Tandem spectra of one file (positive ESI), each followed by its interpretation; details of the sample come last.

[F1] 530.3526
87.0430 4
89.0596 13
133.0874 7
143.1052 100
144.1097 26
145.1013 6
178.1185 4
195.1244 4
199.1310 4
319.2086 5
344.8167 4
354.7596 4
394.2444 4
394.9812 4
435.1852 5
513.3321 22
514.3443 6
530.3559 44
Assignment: Ion formula C24H52NO11+; adduct and structure open. This scan alone may not settle the call. Observed at 4.3 min.

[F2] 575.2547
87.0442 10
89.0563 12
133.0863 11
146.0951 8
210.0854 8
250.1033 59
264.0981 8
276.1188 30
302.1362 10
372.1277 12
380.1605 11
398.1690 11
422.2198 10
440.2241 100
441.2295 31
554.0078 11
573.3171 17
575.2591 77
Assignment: By mass alone: 133.0863 C6H13O3+, 87.0442 C4H7O2+. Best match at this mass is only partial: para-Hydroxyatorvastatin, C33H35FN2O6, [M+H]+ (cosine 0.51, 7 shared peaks). Observed at 4.4 min.

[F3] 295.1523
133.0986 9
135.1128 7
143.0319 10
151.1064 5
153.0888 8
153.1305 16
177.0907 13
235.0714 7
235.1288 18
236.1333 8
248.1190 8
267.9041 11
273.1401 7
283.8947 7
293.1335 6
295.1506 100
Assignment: Best ion formula, uncertain: C14H24NaO5+. This scan alone may not settle the call. Observed at 4.3 min.

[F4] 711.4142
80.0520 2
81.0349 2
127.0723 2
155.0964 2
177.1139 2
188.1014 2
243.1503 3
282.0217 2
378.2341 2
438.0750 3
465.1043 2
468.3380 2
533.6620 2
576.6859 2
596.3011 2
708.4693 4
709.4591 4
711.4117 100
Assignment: Best ion formula, uncertain: C32H64NaO15+. This ion alone may not settle the call. Observed at 4.4 min.

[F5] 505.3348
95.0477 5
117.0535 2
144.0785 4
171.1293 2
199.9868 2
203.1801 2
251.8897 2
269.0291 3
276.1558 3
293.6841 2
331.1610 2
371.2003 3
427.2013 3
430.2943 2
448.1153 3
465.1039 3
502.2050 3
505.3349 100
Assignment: Best ion formula, uncertain: C24H50NaO9+. This ion alone may not settle the call. Observed at 4.4 min.

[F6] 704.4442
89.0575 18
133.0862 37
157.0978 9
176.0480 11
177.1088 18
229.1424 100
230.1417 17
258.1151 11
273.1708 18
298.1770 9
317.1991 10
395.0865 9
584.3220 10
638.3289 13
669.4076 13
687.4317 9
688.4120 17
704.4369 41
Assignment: C32H66NO15+; most likely C32H62O15 as [M+NH4]+. No structure assigned. This scan alone may not settle the call. Observed at 4.2 min.
Candidates for C32H62O15 [M+NH4]+, with the chance of each: O=C(O)CCCCCCCCC(=O)OCCOCCOCCOCCOCCOCCOCCOCCOCCOCCOCCO (in silico) (0.10); O=C(CCCCCCCCC(=O)OCCOCCOCCOCCOCCOCCO)OCCOCCOCCOCCOCCO (in silico) (0.03); none of these (0.87)
Peaks: 704.4369 C32H66NO15+ (precursor); 688.4120 C31H62NO15+ (loss of CH4); 669.4076 C32H61O14+ (loss of H2O + NH3); 273.1708 C14H25O5+; 229.1424 C12H21O4+; 133.0862 C6H13O3+

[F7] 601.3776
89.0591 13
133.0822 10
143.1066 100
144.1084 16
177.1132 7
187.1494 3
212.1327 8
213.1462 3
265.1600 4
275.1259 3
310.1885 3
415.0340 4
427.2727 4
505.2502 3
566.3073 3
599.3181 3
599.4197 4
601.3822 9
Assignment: Best ion formula, uncertain: C28H57O13+. This scan alone may not settle the call. Observed at 4.3 min.
Peaks: 601.3822 C28H57O13+ (precursor); 143.1066 C8H15O2+; 89.0591 C4H9O2+

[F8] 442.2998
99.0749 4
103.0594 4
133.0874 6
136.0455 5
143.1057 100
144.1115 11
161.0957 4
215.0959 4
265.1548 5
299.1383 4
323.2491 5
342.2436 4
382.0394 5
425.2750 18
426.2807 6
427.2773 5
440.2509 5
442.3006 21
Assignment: Tentatively CCCCCC(=O)OCCOCCOCCOCCOCCOCCOCCO (C20H40O9, [M+NH4]+). This scan alone may not settle the call. Observed at 4.2 min.
Candidates for C20H40O9 [M+NH4]+, with the chance of each: CCCCCC(=O)OCCOCCOCCOCCOCCOCCOCCO (0.62); none of these (0.38)
Peaks: 442.3006 C20H44NO9+ (precursor); 425.2750 C20H41O9+ (loss of NH3); 161.0957 C11H13O+; 143.1057 C8H15O2+

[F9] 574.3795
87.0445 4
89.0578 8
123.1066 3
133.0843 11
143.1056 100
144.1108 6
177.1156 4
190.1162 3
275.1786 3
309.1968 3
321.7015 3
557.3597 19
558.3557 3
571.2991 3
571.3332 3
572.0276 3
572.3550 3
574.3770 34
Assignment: Ion formula C26H56NO12+; adduct and structure open. This scan alone may not settle the call. Observed at 4.3 min.
Peaks: 574.3770 C26H56NO12+ (precursor); 143.1056 C8H15O2+

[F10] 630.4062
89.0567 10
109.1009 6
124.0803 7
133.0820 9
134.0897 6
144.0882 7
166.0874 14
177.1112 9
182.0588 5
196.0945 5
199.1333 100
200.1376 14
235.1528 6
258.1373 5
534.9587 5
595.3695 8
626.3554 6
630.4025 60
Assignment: C29H60NO13+; most likely C29H56O13 as [M+NH4]+. No structure assigned. This scan alone may not settle the call. Observed at 4.1 min.
Peaks: 630.4025 C29H60NO13+ (precursor); 595.3695 C29H55O12+ (loss of H2O + NH3); 235.1528 C11H23O5+; 199.1333 C11H19O3+; 182.0588 C12H8NO+; 177.1112 C8H17O4+; 109.1009 C8H13+

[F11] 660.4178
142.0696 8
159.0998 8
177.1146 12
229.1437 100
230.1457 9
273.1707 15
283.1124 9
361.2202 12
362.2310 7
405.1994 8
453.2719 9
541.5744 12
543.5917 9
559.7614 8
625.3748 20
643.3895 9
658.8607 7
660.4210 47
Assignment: C30H62NO14+; most likely C30H58O14 as [M+NH4]+. No structure assigned. This scan alone may not settle the call. Observed at 4.1 min.
Candidates for C30H58O14 [M+NH4]+, with the chance of each: O=C(CCCCCCCCC(=O)OCCOCCOCCOCCOCCO)OCCOCCOCCOCCOCCO (in silico) (0.09); O=C(O)CCCCCCCCC(=O)OCCOCCOCCOCCOCCOCCOCCOCCOCCOCCO (in silico) (0.04); none of these (0.87)
Peaks: 660.4210 C30H62NO14+ (precursor); 643.3895 C30H59O14+ (loss of NH3); 625.3748 C30H57O13+ (loss of H2O + NH3); 362.2310 C21H32NO4+; 361.2202 C18H33O7+; 283.1124 C21H15O+; 273.1707 C14H25O5+; 229.1437 C12H21O4+; 177.1146 C11H15NO+•

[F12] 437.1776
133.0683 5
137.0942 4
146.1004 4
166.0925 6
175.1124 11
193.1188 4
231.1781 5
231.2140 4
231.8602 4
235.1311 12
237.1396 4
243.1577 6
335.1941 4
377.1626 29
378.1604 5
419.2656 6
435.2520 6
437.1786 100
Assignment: Best ion formula, uncertain: C20H30NaO9+. Observed at 4.2 min.

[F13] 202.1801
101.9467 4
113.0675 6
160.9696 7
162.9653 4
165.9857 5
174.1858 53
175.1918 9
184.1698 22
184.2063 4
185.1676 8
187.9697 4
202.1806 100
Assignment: C11H24NO2+; most likely C11H23NO2 as [M+H]+. No structure assigned. This scan alone may not settle the call. Observed at 4.3 min.
Peaks: 202.1806 C11H24NO2+ (precursor); 184.1698 C11H22NO+ (loss of H2O); 174.1858 C10H24NO+ (loss of CO)

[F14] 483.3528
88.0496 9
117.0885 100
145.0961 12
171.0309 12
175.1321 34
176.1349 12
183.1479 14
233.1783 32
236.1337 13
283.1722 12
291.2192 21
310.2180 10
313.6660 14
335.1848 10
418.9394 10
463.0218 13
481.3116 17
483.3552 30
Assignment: Ion formula C24H51O9+; adduct and structure open. Some main peaks are unassigned, so the spectrum may be mixed. Observed at 4.4 min.

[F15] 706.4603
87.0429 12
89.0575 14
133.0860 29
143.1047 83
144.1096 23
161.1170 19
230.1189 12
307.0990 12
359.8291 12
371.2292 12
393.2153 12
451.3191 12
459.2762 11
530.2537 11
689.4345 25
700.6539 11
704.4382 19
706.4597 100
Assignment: Best ion formula, uncertain: C32H68NO15+. This scan alone may not settle the call. Observed at 4.4 min.

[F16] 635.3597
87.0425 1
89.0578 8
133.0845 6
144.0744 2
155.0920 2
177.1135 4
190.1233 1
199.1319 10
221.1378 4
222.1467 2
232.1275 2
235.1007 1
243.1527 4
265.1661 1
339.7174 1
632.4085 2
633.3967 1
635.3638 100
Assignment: Best ion formula, uncertain: C29H56NaO13+. This ion alone may not settle the call. Observed at 4.1 min.

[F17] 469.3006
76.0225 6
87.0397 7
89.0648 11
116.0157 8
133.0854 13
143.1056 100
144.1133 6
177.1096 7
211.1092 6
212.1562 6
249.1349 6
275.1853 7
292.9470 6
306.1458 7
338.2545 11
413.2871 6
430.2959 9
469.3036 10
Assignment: Ion formula C22H45O10+; adduct and structure open. This scan alone may not settle the call. Observed at 4.2 min.
Peaks: 469.3036 C22H45O10+ (precursor); 275.1853 C14H27O5+; 143.1056 C8H15O2+; 133.0854 C6H13O3+

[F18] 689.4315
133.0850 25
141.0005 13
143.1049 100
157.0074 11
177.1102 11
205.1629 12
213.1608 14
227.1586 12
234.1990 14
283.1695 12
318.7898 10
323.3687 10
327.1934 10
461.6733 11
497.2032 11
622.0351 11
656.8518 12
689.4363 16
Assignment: Best ion formula, uncertain: C32H65O15+. This ion alone may not settle the call. Some main peaks are unassigned, so the spectrum may be mixed. Observed at 4.4 min.

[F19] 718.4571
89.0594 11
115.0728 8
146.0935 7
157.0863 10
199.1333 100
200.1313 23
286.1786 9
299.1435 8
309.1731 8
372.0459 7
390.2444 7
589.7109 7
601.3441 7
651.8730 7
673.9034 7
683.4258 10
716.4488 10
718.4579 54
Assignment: Best ion formula, uncertain: C33H68NO15+. This scan alone may not settle the call. Observed at 4.2 min.
Peaks: 718.4579 C33H68NO15+ (precursor); 390.2444 C26H32NO2+; 299.1435 C22H19O+; 286.1786 C18H24NO2+; 199.1333 C11H19O3+; 157.0863 C8H13O3+; 89.0594 C4H9O2+

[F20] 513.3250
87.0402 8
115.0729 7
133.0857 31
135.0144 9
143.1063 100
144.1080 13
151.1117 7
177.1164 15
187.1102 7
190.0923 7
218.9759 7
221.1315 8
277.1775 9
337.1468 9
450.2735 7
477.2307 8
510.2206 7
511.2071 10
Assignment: Tentatively CCCCCC(=O)OCCOCCOCCOCCOCCOCCOCCOCCOCCO (C24H48O11, [M+H]+). This scan alone may not settle the call. Observed at 4.3 min.
Candidates for C24H48O11 [M+H]+, with the chance of each: CCCCCC(=O)OCCOCCOCCOCCOCCOCCOCCOCCOCCO (0.56); none of these (0.44)
Peaks: 221.1315 C17H17+; 187.1102 C13H15O+; 151.1117 C10H15O+; 143.1063 C8H15O2+; 133.0857 C6H13O3+

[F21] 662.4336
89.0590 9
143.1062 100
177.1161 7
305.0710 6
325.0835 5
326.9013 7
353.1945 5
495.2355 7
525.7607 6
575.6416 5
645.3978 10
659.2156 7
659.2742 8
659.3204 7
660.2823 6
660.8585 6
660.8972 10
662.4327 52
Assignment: Best ion formula, uncertain: C30H64NO14+. This scan alone may not settle the call. Observed at 4.4 min.
Peaks: 662.4327 C30H64NO14+ (precursor); 353.1945 C19H29O6+; 305.0710 C8H17O12+; 143.1062 C8H15O2+; 89.0590 C4H9O2+

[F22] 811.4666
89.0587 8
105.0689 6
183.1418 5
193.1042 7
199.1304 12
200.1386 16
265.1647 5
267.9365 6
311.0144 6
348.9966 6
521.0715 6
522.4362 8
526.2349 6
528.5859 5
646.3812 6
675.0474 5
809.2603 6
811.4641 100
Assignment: By mass alone: 105.0689 C8H9+, 89.0587 C4H9O2+. Observed at 4.3 min.

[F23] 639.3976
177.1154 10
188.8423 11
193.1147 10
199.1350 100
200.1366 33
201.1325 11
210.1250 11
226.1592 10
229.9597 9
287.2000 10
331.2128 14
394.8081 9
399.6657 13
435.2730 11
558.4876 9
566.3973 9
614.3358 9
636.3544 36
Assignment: Unknown. Observed at 4.2 min.

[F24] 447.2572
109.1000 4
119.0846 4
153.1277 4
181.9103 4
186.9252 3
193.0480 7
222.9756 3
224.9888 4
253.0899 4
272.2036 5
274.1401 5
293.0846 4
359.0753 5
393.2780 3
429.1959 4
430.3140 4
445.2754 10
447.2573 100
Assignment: Best ion formula, uncertain: C20H40NaO9+. This ion alone may not settle the call. Observed at 4.2 min.

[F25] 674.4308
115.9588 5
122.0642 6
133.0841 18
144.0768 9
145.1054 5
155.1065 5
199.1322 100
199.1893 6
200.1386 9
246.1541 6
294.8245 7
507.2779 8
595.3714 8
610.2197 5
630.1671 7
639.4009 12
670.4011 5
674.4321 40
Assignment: C31H64NO14+; most likely C31H60O14 as [M+NH4]+. No structure assigned. This scan alone may not settle the call. Observed at 4.2 min.
Peaks: 674.4321 C31H64NO14+ (precursor); 595.3714 C29H55O12+ (loss of C2H9NO2); 199.1322 C11H19O3+; 155.1065 C9H15O2+

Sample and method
Species: Homo sapiens
MS platform: maXis impact HD
Method: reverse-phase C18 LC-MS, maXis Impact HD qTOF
Material: stool (fecal swab)
Extract: 90% ethanol-water
Title: American Gut Phase 1 - Metabolomics
